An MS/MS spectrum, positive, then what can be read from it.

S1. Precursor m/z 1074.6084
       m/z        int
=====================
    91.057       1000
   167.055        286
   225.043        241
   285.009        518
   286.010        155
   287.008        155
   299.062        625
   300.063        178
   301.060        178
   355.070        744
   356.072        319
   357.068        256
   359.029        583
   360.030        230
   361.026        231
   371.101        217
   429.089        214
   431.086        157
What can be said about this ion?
Likely formula C50H82N6O18 ([M+NH4]+, ion C50H86N7O18+). What was isolated is the M+2 isotope of that ion. Retention 11.7 min.

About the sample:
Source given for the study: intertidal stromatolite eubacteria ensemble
MS platform: Q Exactive
Sample: site: S8; setting: stromatolite barrage pool; method: C18 reverse phase, positive ESI, Q Exactive; extract: methanol (100%); material: pool water (dissolved organic matter)
Dataset: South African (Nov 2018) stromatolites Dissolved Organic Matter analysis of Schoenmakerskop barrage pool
